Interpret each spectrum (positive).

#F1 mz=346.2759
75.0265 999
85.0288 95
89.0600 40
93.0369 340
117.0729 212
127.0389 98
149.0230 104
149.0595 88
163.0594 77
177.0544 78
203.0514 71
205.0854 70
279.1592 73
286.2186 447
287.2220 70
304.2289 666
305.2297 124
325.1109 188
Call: Mass differences fit C3H6 to 304.2289. Small ions: 127.0389 C6H7O3+, 85.0288 C4H5O2+. Candidate ion formulas, none certain: C19H40NO2S+ (56% of fragment height). Retention time: 1.7 min.

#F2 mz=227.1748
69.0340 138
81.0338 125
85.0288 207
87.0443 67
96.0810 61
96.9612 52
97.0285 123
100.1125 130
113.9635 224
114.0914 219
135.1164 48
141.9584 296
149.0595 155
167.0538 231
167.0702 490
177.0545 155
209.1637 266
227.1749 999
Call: C12H23N2O2+; most likely C12H22N2O2 as [M+H]+. No structure assigned. Retention time: 1.7 min.

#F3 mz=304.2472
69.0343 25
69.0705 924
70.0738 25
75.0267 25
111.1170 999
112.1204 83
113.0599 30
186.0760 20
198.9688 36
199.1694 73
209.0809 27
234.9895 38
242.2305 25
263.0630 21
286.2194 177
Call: [M+NH4]+ of C16H30O4, probably 2,2,4-Trimethyl-1,3-pentadienol diisobutyrate, CC(C)C(=O)OCC(C)(C)C(OC(=O)C(C)C)C(C)C. Retention time: 1.7 min.
Assigned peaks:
- 69.0705 C5H9+
- 111.1170 C8H15+
- 199.1694 C12H23O2+
Structure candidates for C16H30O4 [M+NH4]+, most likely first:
- 2,2,4-Trimethyl-1,3-pentadienol diisobutyrate, CC(C)C(=O)OCC(C)(C)C(OC(=O)C(C)C)C(C)C, p=0.87
- not listed, p=0.13

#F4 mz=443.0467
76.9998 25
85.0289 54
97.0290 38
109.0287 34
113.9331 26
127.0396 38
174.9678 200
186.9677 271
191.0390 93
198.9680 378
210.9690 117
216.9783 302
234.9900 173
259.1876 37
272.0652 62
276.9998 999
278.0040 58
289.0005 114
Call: Small ions: 85.0289 C4H5O2+. Retention time: 1.7 min.

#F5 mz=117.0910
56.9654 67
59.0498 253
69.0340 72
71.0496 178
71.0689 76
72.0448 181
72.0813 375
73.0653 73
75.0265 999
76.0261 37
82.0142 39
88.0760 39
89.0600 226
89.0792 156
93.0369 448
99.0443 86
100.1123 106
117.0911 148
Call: C6H13O2+; most likely C6H12O2 as [M+H]+. No structure assigned. Much of the strong signal is not assigned to this ion. Retention time: 1.7 min.

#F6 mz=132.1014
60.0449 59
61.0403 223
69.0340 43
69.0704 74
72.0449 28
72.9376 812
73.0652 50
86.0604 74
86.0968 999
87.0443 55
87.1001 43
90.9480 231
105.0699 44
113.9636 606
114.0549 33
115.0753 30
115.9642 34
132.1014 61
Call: C6H14NO2+; most likely C6H13NO2 as [M+H]+. No structure assigned. Much of the strong signal is not assigned to this ion. Retention time: 1.7 min.

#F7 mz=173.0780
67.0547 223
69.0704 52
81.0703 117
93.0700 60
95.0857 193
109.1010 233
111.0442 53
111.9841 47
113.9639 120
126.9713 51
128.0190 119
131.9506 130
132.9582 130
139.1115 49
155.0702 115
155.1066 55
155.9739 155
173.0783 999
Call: Tentative composition C6H14NaO4+. This scan alone may not settle the call. Retention time: 1.7 min.

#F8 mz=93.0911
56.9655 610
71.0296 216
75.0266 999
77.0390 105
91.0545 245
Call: No annotation. Retention time: 1.7 min.

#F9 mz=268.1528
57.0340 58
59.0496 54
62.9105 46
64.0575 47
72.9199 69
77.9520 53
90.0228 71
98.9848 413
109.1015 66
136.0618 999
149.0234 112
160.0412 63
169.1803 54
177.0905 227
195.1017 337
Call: Tentative composition C14H22NO4+. This scan alone may not settle the call. Retention time: 1.7 min.

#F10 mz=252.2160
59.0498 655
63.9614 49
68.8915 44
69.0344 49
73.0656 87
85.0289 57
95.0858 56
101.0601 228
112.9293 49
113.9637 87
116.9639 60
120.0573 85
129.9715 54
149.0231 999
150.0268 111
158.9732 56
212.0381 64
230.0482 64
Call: No annotation. Retention time: 1.7 min.

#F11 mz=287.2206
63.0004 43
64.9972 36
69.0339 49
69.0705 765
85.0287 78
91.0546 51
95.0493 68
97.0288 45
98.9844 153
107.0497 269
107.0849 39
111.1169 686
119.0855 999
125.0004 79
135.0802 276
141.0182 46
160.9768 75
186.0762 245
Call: [M+H]+ of C16H30O4, probably 2,2,4-Trimethyl-1,3-pentadienol diisobutyrate, CC(C)C(=O)OCC(C)(C)C(OC(=O)C(C)C)C(C)C. Retention time: 1.7 min.
Assigned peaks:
- 69.0339 C4H5O+
- 69.0705 C5H9+
- 85.0287 C4H5O2+
- 91.0546 C7H7+
- 95.0493 C6H7O+
- 97.0288 C5H5O2+
- 107.0497 C7H7O+
- 111.1169 C8H15+
- 119.0855 C9H11+
- 135.0802 C9H11O+
Structure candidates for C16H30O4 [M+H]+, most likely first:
- 2,2,4-Trimethyl-1,3-pentadienol diisobutyrate, CC(C)C(=O)OCC(C)(C)C(OC(=O)C(C)C)C(C)C, p=0.79
- not listed, p=0.21

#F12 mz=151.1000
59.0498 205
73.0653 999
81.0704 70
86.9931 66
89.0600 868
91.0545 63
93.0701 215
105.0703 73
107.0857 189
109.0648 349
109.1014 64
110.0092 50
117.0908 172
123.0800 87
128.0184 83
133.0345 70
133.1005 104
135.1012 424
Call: Small ions: 109.1014 C8H13+, 109.0648 C7H9O+, 107.0857 C8H11+, 105.0703 C8H9+, 93.0701 C7H9+, 91.0545 C7H7+, 81.0704 C6H9+. Retention time: 1.8 min.

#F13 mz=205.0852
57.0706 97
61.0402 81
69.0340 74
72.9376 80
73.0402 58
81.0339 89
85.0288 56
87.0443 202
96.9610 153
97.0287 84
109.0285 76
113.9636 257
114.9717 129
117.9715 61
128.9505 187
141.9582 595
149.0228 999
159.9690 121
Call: [M+H-H2O]+ of C12H14O4, probably Monobutyl phthalate, CCCCOC(=O)c1ccccc1C(=O)O. Much of the strong signal is not assigned to this ion. Retention time: 1.8 min.

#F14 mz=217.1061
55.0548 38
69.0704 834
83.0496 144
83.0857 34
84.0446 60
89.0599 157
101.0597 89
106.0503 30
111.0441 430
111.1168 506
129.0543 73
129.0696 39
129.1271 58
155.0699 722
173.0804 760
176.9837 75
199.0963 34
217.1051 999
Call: Candidate ion formulas, none certain: C10H17O5+ (89% of fragment height). If right, neutral C10H16O5, [M+H]+. If C10H17O5+: fragments: 199.0963 C10H15O4+, 173.0804 C8H13O4+, 155.0699 C8H11O3+, 129.1271 C8H17O+, 129.0543 C6H9O3+, 111.1168 C8H15+, 111.0441 C6H7O2+, 101.0597 C5H9O2+, 89.0599 C4H9O2+, 83.0857 C6H11+, 83.0496 C5H7O+, 69.0704 C5H9+, 55.0548 C4H7+. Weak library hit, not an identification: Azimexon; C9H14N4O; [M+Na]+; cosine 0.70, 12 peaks. Retention time: 1.8 min.

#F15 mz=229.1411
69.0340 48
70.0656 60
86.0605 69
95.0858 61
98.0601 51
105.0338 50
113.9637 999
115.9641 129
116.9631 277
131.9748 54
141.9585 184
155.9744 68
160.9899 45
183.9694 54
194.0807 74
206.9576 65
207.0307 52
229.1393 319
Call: Ion formula C10H22NaO4+; adduct and structure open. This ion alone may not settle the call. Much of the strong signal is not assigned to this ion. Retention time: 1.8 min.

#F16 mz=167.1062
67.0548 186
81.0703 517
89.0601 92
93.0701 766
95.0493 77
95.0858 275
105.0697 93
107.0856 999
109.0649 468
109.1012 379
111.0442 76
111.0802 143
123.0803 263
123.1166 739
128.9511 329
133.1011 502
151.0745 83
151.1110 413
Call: C10H15O2+; most likely C10H14O2 as [M+H]+. No structure assigned. Retention time: 1.8 min.
Assigned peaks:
- 67.0548 C5H7+
- 81.0703 C6H9+ (loss of C4H6O2)
- 93.0701 C7H9+ (loss of C3H6O2)
- 95.0493 C6H7O+ (loss of C4H8O)
- 95.0858 C7H11+ (loss of C3H4O2)
- 105.0697 C8H9+ (loss of C2H6O2)
- 107.0856 C8H11+ (loss of C2H4O2)
- 109.0649 C7H9O+ (loss of C3H6O)
- 109.1012 C8H13+ (loss of C2H2O2)
- 111.0442 C6H7O2+ (loss of C4H8)
- 111.0802 C7H11O+ (loss of C3H4O)
- 123.0803 C8H11O+ (loss of C2H4O)
- 123.1166 C9H15+ (loss of CO2)
- 151.0745 C9H11O2+ (loss of CH4)
Structure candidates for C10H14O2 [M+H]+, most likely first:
- Nepetalactone, CC1=COC(=O)C2C(C)CCC12, p=0.07
- Wine lactone, CC1=CC2OC(=O)C(C)C2CC1, p=0.04
- not listed, p=0.89

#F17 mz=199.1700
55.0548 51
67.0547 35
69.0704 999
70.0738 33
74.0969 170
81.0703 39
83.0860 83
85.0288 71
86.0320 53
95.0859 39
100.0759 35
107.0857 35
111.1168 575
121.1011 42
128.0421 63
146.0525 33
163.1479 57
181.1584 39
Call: C12H23O2+; most likely C12H22O2 as [M+H]+. No structure assigned. Retention time: 1.8 min.
Assigned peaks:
- 55.0548 C4H7+
- 69.0704 C5H9+
- 83.0860 C6H11+
- 85.0288 C4H5O2+
- 111.1168 C8H15+ (loss of C4H8O2)
- 121.1011 C9H13+ (loss of C3H10O2)
- 163.1479 C12H19+ (loss of 2 H2O)

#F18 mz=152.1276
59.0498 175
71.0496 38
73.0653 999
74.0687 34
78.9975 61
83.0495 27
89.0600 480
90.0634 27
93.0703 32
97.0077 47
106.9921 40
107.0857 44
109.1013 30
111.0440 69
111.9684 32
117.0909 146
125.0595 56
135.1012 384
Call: [M+NH4]+ of C6H14O3; a weak lead is 2-(2-Ethoxyethoxy)ethanol, CCOCCOCCO or something close to it. Likely class: Organooxygen compounds. Retention time: 1.8 min.
Assigned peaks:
- 59.0498 C3H7O+ (loss of C3H11NO2)
- 73.0653 C4H9O+ (loss of C2H9NO2)
- 89.0600 C4H9O2+ (loss of C2H9NO)
- 117.0909 C6H13O2+ (loss of H2O + NH3)
- 135.1012 C6H15O3+ (loss of NH3)
Structure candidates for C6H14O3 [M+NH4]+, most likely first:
- 2-(2-Ethoxyethoxy)ethanol, CCOCCOCCO, p=0.39
- not listed, p=0.61

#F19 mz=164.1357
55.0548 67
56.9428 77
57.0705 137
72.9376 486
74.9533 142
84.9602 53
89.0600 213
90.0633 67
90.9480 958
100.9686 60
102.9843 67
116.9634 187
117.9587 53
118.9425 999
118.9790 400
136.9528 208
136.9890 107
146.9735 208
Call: Tentative composition C8H19O3+. The selected precursor is its M+1 isotope peak. Retention time: 1.8 min.

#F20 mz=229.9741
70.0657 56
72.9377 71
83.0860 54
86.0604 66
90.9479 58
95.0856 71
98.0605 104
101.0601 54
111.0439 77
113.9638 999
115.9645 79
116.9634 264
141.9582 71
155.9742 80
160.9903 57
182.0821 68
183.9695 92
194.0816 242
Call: Likely inorganic or metal-containing ion. Retention time: 1.8 min.

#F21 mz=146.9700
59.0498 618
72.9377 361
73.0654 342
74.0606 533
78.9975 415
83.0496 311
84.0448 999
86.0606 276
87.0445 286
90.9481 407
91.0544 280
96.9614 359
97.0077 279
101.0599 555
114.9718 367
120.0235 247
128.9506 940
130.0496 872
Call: No confident match or formula. Retention time: 1.8 min.

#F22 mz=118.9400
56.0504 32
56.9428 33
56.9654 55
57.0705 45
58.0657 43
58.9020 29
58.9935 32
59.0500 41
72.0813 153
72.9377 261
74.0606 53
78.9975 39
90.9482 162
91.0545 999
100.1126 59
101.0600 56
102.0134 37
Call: No confident match or formula. Retention time: 1.8 min.

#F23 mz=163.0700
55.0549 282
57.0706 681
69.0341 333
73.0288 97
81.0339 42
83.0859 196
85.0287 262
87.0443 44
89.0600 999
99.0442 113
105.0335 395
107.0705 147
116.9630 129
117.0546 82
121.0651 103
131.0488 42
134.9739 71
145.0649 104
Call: Small ions: 117.0546 C5H9O3+, 107.0705 C4H11O3+, 89.0600 C4H9O2+, 85.0287 C4H5O2+, 73.0288 C3H5O2+. Commonly read as 89.0600 (polyethylene glycol unit), though other structures fit. Retention time: 1.8 min.

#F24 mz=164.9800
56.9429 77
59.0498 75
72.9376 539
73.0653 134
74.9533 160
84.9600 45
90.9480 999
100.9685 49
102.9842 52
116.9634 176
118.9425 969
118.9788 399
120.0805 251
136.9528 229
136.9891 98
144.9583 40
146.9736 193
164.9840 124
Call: Likely inorganic or metal-containing ion. Retention time: 1.9 min.

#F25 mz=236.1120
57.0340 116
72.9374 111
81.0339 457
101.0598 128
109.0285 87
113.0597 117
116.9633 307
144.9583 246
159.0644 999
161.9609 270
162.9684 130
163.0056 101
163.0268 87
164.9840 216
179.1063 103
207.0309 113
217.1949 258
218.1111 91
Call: Ion formula C9H18NO6+; adduct and structure open. Retention time: 1.9 min.

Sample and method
Listed for the study as a whole: Bacteria, Fungi
MS platform: Q Exactive Plus
Sample: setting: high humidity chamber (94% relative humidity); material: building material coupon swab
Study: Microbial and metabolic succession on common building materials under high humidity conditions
Keywords: metabolomics, built environment
